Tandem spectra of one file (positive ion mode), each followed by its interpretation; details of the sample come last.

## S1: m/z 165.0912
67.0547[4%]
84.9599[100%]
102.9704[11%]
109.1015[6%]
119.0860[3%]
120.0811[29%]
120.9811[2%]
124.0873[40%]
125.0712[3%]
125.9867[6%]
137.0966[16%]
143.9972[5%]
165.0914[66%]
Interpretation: Precursor loses CO to 137.0966. Low-mass fragments fit 137.0966 C9H13O+, 124.0873 C6H10N3+, 120.0811 C8H10N+, 109.1015 C8H13+. Often a marker: 120.0811 (phenylalanine immonium); isomers are possible. No formula scored well. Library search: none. RT = 6.0 min

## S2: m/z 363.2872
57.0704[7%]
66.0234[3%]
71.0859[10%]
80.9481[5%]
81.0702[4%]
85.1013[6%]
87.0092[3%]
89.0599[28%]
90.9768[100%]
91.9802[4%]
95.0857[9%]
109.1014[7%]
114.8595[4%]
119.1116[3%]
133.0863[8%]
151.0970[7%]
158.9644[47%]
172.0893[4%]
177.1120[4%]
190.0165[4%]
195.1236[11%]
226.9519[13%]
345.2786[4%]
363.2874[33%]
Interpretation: Ion formula C21H40NaO3+; adduct and structure open. Another ion of the same compound would help confirm this. Some main peaks are unassigned, so the spectrum may be mixed. RT = 6.0 min

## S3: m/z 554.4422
55.0548[18%] <C4H7+>
57.0703[19%] <C4H9+>
67.0546[59%] <C5H7+>
69.0702[63%] <C5H9+>
71.0859[15%] <C5H11+>
81.0701[100%] <C6H9+>
83.0857[20%] <C6H11+>
89.0598[29%]
91.0543[15%] <C7H7+>
93.0700[42%] <C7H9+>
95.0856[87%] <C7H11+>
99.0806[15%] <C6H11O+>
107.0857[45%] <C8H11+>
109.1015[43%] <C8H13+>
119.0859[24%] <C9H11+>
121.1014[40%] <C9H13+>
123.1171[27%] <C9H15+>
131.0861[31%] <C10H11+>
133.0862[22%]
133.1016[24%] <C10H13+>
135.0809[21%] <C9H11O+>
135.1174[36%] <C10H15+>
137.1329[14%] <C10H17+>
139.1121[16%] <C9H15O+>
145.1016[25%] <C11H13+>
149.0963[21%] <C10H13O+>
159.1171[20%] <C12H15+>
161.1328[17%] <C12H17+>
163.1483[25%] <C12H19+>
187.1487[21%] <C14H19+>
205.1590[29%] <C14H21O+>
223.1693[35%] <C14H23O2+>
251.2001[42%] <C16H27O2+>
279.2324[42%] <C18H31O2+>
418.2427[32%]
519.4049[16%] <C32H55O5+ (loss of H2O + NH3)>
Interpretation: C32H60NO6+; most likely C32H56O6 as [M+NH4]+. No structure assigned. Estimated probability 0.88. RT = 6.1 min

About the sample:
Organism or sample type: Homo sapiens
Mass spectrometer: Q Exactive
Study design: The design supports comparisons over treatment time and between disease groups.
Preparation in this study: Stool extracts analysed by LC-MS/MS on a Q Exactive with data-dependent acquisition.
Time: week 2
Clinical group: Crohn's disease
Material: feces
Project: Untargeted Metabolomics Samples UCSD
Tags: untargeted metabolomics, LCMS
